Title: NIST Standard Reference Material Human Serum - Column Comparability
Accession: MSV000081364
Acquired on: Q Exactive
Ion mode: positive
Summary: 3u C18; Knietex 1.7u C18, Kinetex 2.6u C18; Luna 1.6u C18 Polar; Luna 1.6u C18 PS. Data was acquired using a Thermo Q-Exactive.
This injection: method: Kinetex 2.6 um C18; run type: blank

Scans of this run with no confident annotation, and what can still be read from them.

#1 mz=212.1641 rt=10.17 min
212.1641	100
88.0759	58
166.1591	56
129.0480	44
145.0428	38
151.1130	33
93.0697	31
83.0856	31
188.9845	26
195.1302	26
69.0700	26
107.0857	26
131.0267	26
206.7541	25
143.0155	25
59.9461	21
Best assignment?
Likely formula C12H21NO2 ([M+H]+, ion C12H22NO2+).

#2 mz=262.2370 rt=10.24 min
262.2365	100	C14H32NO3+ (precursor)
214.2163	40	C13H28NO+
74.0601	5	C3H8NO+
122.0808	5	C4H12NO3+
58.0655	4	C3H8N+
118.0860	4	C5H12NO2+
146.1702	3
52.9423	3
What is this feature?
Tentatively N,N-bis(2-hydroxyethyl)decan-1-amine oxide, CCCCCCCCCC[N+]([O-])(CCO)CCO or a related isomer (C14H31NO3, [M+H]+).
Possible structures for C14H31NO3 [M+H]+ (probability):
- N,N-bis(2-hydroxyethyl)decan-1-amine oxide, CCCCCCCCCC[N+]([O-])(CCO)CCO, p=0.37
- something else, p=0.63

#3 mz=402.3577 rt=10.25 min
283.2626	100	C18H35O2+
402.3541	22	C23H48NO4+ (precursor)
284.2666	20
127.0248	3
57.0704	3
243.1082	3
230.2557	3
80.9403	3
81.9168	3
62.0877	2
What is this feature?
Tentative composition C23H48NO4+.

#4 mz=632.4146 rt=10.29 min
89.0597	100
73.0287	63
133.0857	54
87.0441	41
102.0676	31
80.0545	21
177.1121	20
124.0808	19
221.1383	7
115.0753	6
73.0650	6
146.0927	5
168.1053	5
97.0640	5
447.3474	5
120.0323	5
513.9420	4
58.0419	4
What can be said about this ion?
Ranked ion formulas (unconfirmed): C36H58NO8+ 0.52. Under C36H58NO8+: fragment formulas: 447.3474 C28H47O4+, 115.0753 C6H11O2+, 97.0640 C6H9O+, 87.0441 C4H7O2+, 73.0650 C4H9O+, 73.0287 C3H5O2+.

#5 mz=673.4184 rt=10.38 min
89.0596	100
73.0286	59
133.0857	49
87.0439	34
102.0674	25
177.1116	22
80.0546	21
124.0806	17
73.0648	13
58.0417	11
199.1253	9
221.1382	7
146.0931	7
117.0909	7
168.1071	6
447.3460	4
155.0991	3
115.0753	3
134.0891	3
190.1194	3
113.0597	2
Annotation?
Unassigned.

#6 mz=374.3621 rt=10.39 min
374.3639	100	C22H48NO3+ (precursor)
356.3517	19	C22H46NO2+
312.3247	18	C20H42NO+
90.9766	6
88.0756	5	C4H10NO+
106.0860	5	C4H12NO2+
296.0148	4
150.0138	4
314.2201	4
107.1022	4
83.0852	4	C6H11+
92.0256	4
74.1053	3
66.9687	3
Best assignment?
Tentative composition C22H48NO3+.

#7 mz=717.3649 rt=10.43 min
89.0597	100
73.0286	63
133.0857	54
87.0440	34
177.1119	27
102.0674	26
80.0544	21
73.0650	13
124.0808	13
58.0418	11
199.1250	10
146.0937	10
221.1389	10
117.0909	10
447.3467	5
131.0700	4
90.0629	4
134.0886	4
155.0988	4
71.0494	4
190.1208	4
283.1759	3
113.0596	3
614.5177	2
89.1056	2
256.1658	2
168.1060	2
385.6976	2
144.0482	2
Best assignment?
Unknown.

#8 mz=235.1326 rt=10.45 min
235.1331	100	C14H19O3+ (precursor)
57.0703	12	C4H9+
179.0704	12	C10H11O3+
179.1068	7	C11H15O2+
168.1388	5
69.0508	4
What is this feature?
Likely formula C14H18O3 ([M+H]+, ion C14H19O3+).
